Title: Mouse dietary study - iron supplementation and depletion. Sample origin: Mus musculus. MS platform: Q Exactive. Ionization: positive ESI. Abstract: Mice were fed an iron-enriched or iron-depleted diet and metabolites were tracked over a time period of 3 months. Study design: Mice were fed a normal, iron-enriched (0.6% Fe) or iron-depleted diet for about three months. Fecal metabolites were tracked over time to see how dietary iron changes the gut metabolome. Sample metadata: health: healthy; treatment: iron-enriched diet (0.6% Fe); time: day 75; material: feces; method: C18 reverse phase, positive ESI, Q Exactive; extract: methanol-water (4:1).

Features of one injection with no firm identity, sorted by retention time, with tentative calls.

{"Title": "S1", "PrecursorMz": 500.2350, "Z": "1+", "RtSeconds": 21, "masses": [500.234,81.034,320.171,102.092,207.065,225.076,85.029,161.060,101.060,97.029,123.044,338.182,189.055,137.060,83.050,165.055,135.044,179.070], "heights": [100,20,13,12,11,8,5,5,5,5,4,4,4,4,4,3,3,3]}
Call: Mass differences fit C6H10O5 to 338.182. Formula candidates: C20H38NO13+, score 0.69. If C20H38NO13+: peaks explained: 338.182 C14H28NO8+, 320.171 C14H26NO7+, 225.076 C11H13O5+, 207.065 C11H11O4+, 189.055 C11H9O3+, 179.070 C10H11O3+, 165.055 C9H9O3+, 161.060 C10H9O2+, 137.060 C8H9O2+, 135.044 C8H7O2+, 123.044 C7H7O2+, 101.060 C5H9O2+, 97.029 C5H5O2+, 85.029 C4H5O2+, 83.050 C5H7O+, 81.034 C5H5O+. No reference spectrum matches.

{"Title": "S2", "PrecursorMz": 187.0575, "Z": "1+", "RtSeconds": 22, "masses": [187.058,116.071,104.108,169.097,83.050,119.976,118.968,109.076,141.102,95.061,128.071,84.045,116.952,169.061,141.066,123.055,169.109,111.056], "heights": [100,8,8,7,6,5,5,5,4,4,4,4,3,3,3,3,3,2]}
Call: Low-mass fragments fit 111.056 C5H7N2O+. No formula scored well. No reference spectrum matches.

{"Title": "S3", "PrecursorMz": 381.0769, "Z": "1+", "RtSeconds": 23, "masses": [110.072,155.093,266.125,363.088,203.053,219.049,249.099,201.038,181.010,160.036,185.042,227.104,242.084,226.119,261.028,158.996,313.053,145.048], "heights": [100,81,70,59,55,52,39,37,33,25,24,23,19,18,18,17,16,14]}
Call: Low-mass fragments fit 110.072 C5H8N3+. No formula scored well. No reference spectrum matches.

{"Title": "S4", "PrecursorMz": 291.0719, "Z": "1+", "RtSeconds": 24, "masses": [159.028,291.069], "heights": [100,34], "label": ["C5H4N4NaO+","C10H12N4NaO5+ (precursor)"]}
Call: [M+Na]+ of C10H12N4O5, probably Inosine, O=c1nc[nH]c2c1ncn2C1OC(CO)C(O)C1O. Confidence 0.80.
Ranked candidates for C10H12N4O5 [M+Na]+: Inosine, O=c1nc[nH]c2c1ncn2C1OC(CO)C(O)C1O, p=0.80 | none of these, p=0.20

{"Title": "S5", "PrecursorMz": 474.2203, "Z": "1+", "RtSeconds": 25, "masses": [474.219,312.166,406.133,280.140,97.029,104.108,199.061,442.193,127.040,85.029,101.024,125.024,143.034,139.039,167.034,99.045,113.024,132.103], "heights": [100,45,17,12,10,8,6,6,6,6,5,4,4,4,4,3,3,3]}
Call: Low-mass fragments fit 132.103 C6H14NO2+, 127.040 C6H7O3+, 125.024 C6H5O3+, 113.024 C5H5O3+, 104.108 C5H14NO+, 101.024 C4H5O3+, 99.045 C5H7O2+, 97.029 C5H5O2+, 85.029 C4H5O2+. No formula scored well. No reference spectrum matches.

{"Title": "S6", "PrecursorMz": 176.1283, "Z": "1+", "RtSeconds": 26, "masses": [176.128,159.077,84.960,101.060,113.071,140.107,112.076,76.076,115.087,116.071,117.055,158.082,114.055,102.971,84.081,130.086,143.997,158.118], "heights": [100,30,29,22,18,16,15,13,6,5,5,5,5,4,4,4,4,4], "label": ["C8H18NO3+ (precursor)","","","C5H9O2+","","C8H14NO+","C6H10NO+","C3H10NO+","","C5H10NO2+","C5H9O3+","","C5H8NO2+","","C5H10N+","C6H12NO2+","","C8H16NO2+"]}
Call: Ion C8H18NO3+, likely [M+H]+ of C8H17NO3; structure open. Confidence 0.95.
Ranked candidates for C8H17NO3 [M+H]+: 5-(3-hydroxypropylamino)pentanoic acid, O=C(O)CCCCNCCCO, p=0.15 | none of these, p=0.85

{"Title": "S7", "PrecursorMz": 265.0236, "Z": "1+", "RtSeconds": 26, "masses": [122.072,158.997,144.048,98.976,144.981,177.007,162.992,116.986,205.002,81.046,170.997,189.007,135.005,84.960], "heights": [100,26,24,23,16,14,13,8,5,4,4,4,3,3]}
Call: Likely calcium adduct ion: CaC7H13O8+. This scan alone may not settle the call. Confidence 0.95.

{"Title": "S8", "PrecursorMz": 160.1335, "Z": "1+", "RtSeconds": 28, "masses": [101.060,160.133,113.964,83.050,102.092,131.974,90.948], "heights": [100,68,33,21,17,9,4], "label": ["C5H9O2+","C8H18NO2+ (precursor)","","C5H7O+","C5H12NO+","",""]}
Call: Ion formula probably C8H18NO2+. Confidence 0.66.
Ranked candidates for C8H18NO2 [M]+: (2-hydroxy-4-oxopentyl)-trimethylazanium, CC(=O)CC(O)C[N+](C)(C)C, p=0.41 | none of these, p=0.59

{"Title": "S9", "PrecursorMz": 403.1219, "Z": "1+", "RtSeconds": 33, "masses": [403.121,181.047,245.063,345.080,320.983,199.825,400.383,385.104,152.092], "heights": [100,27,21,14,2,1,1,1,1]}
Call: Formula candidates: C15H24NaO11+, score 0.24. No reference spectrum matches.

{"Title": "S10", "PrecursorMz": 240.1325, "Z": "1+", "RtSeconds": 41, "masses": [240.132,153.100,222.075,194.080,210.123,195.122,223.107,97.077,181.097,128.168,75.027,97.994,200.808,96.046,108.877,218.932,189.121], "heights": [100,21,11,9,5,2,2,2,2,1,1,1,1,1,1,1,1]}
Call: Mass differences fit CH2O to 210.123. Low-mass fragments fit 97.077 C5H9N2+. No formula scored well. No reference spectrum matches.

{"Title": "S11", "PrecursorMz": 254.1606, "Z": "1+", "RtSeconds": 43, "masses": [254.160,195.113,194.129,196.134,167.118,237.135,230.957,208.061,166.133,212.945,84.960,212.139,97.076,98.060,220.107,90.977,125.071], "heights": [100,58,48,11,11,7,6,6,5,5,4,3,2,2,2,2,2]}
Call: Mass differences fit NH3 to 237.135. No formula scored well. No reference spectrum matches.

{"Title": "S12", "PrecursorMz": 321.1534, "Z": "1+", "RtSeconds": 154, "masses": [321.153,208.106,303.141,236.101,219.075,304.127,109.038,309.724,184.889,108.043,309.683,309.756,276.802,156.822], "heights": [100,23,11,5,4,3,3,2,2,1,1,1,1,1], "label": ["C13H22N4NaO4+ (precursor)","C8H15N3NaO2+","","C9H15N3NaO3+","C9H12N2NaO3+","C13H19N3NaO4+","C3H6N2NaO+","","","C4H7NNaO+","","","",""]}
Call: Ion formula probably C13H22N4NaO4+. Confidence 0.76.
Ranked candidates for C13H22N4O4 [M+Na]+: CC(=O)NC(C)C(=O)N1CCCC1C(=O)NC(C)C(N)=O, p=0.29 | CC(NC(=O)C1CCCN1C(=O)C1CC(O)CN1)C(N)=O (in silico), p=0.05 | none of these, p=0.66

{"Title": "S13", "PrecursorMz": 187.1445, "Z": "1+", "RtSeconds": 168, "masses": [187.144,170.118,124.112,169.134,152.107,79.055,163.941,105.935,128.951,107.086,181.951,123.946,123.081,90.948,118.967,146.962,119.976,116.952], "heights": [100,27,18,12,7,5,5,4,4,4,3,3,3,2,2,2,1,1], "label": ["C9H19N2O2+ (precursor)","C9H16NO2+","C8H14N+","C9H17N2O+","C9H14NO+","C6H7+","","","","C8H11+","","","C8H11O+","","","","",""]}
Call: Ion C9H19N2O2+, likely [M+H]+ of C9H18N2O2; structure open. Confidence 0.80.

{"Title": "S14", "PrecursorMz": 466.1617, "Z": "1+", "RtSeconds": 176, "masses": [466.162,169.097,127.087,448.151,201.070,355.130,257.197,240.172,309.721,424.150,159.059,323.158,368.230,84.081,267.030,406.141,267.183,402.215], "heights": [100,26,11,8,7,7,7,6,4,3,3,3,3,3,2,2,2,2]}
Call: Mass differences fit H2O to 448.151. Low-mass fragments fit 127.087 C6H11N2O+, 84.081 C5H10N+. No formula scored well. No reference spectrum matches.

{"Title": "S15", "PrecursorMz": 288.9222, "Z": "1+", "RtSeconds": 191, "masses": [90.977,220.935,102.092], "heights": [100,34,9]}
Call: Likely inorganic or metal-containing ion. Confidence 0.65.

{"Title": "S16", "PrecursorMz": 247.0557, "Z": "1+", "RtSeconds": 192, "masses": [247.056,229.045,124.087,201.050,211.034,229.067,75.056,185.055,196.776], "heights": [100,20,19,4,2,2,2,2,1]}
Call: Mass differences fit H2O to 229.045, 2 H2O to 211.034, CH2O2 to 201.050. Low-mass fragments fit 75.056 C2H7N2O+. No formula scored well. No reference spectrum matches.

{"Title": "S17", "PrecursorMz": 211.1448, "Z": "1+", "RtSeconds": 193, "masses": [193.134,211.144,165.139], "heights": [100,93,10], "label": ["C11H17N2O+","C11H19N2O2+ (precursor)","C10H17N2+"]}
Call: [M+H]+ of C11H18N2O2; best candidate, uncertain: 8-(1H-imidazol-5-yl)octanoic acid, O=C(O)CCCCCCCc1cnc[nH]1. Confidence 0.54.
Ranked candidates for C11H18N2O2 [M+H]+: 8-(1H-imidazol-5-yl)octanoic acid, O=C(O)CCCCCCCc1cnc[nH]1, p=0.54 | none of these, p=0.46

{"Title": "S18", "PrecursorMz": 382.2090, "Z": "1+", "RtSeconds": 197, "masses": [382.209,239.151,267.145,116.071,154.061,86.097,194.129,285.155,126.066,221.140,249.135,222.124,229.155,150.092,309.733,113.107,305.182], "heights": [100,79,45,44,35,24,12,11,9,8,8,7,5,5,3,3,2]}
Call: Low-mass fragments fit 154.061 C6H8N3O2+, 150.092 C9H12NO+, 126.066 C5H8N3O+, 116.071 C5H10NO2+, 86.097 C5H12N+. Formula candidates: C17H28N5O5+, score 0.26. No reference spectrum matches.

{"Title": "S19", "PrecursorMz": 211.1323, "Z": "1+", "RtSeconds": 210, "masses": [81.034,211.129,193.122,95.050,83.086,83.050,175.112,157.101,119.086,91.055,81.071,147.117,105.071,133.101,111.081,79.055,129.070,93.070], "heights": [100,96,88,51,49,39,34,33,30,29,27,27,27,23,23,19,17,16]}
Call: Mass differences fit H2O to 193.122, 2 H2O to 175.112, 3 H2O to 157.101, CH2O2 + H2O to 147.117. Low-mass fragments fit 147.117 C11H15+, 133.101 C10H13+, 119.086 C9H11+, 111.081 C7H11O+, 105.071 C8H9+, 95.050 C6H7O+, 93.070 C7H9+, 91.055 C7H7+, 83.086 C6H11+, 83.050 C5H7O+, 81.071 C6H9+, 81.034 C5H5O+, 79.055 C6H7+. No formula scored well. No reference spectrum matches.

{"Title": "S20", "PrecursorMz": 300.1480, "Z": "1+", "RtSeconds": 212, "masses": [265.111,137.133,155.143,81.071,95.086,247.099], "heights": [100,30,16,15,14,8], "label": ["C11H21O5S+","C10H17+","C10H19O+","C6H9+","C7H11+",""]}
Call: Ion formula probably C11H26NO6S+. Confidence 0.73.

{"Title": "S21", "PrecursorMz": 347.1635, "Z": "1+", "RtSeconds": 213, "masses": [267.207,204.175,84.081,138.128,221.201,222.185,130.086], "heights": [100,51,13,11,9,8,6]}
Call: Mass differences fit SO3 to 267.207. Formula candidates: C15H27N2O5S+, score 0.53. Top candidate: [M+H]+ of C15H26N2O5S. If C15H27N2O5S+: assigned ions: 267.207 C15H27N2O2+, 222.185 C14H24NO+, 221.201 C14H25N2+, 204.175 C14H22N+, 138.128 C9H16N+, 130.086 C6H12NO2+, 84.081 C5H10N+. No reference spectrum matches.

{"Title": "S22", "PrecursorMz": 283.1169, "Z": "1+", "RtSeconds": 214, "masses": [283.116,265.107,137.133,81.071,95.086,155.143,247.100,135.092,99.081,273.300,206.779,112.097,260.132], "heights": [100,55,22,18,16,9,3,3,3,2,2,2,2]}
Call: Mass differences fit H2O to 265.107. Low-mass fragments fit 137.133 C10H17+, 135.092 C8H11N2+, 99.081 C6H11O+, 95.086 C7H11+, 81.071 C6H9+. No formula scored well. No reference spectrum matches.

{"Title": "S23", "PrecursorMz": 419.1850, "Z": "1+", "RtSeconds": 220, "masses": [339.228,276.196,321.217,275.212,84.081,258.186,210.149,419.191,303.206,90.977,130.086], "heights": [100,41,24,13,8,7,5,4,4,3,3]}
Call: Mass differences fit SO3 to 339.228. Low-mass fragments fit 84.081 C5H10N+. Formula candidates: C18H31N2O7S+, score 0.31. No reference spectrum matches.

{"Title": "S24", "PrecursorMz": 432.2809, "Z": "1+", "RtSeconds": 225, "masses": [89.060,133.086,415.254,177.112,87.045,221.138], "heights": [100,67,21,20,4,4], "label": ["C4H9O2+ from *CCOCCO","C6H13O3+ from *CCOCCOCCO","C18H39O10+","C8H17O4+ from *CCOCCOCCOCCO","C4H7O2+",""]}
Call: [M+NH4]+ of C18H38O10, probably Nonaethylene glycol, OCCOCCOCCOCCOCCOCCOCCOCCOCCO. Likely class: Organooxygen compounds. Confidence 0.88.
Ranked candidates for C18H38O10 [M+NH4]+: Nonaethylene glycol, OCCOCCOCCOCCOCCOCCOCCOCCOCCO, p=0.88 | none of these, p=0.12

{"Title": "S25", "PrecursorMz": 460.3121, "Z": "1+", "RtSeconds": 227, "masses": [89.060,133.086,415.254,177.113,460.313,309.681,116.071,324.892,87.045,100.874,265.054,361.444,283.178,322.023,196.251], "heights": [100,82,37,26,15,7,7,6,6,5,4,4,4,4,4], "label": ["C4H9O2+","C6H13O3+","C18H39O10+","C8H17O4+","C20H46NO10+ (precursor)","","","","C4H7O2+","","","","","",""]}
Call: [M+NH4]+ of C20H42O10; best candidate, uncertain: PEG-10EO, CCOCCOCCOCCOCCOCCOCCOCCOCCOCCO. Confidence 0.53.
Ranked candidates for C20H42O10 [M+NH4]+: PEG-10EO, CCOCCOCCOCCOCCOCCOCCOCCOCCOCCO, p=0.53 | none of these, p=0.47
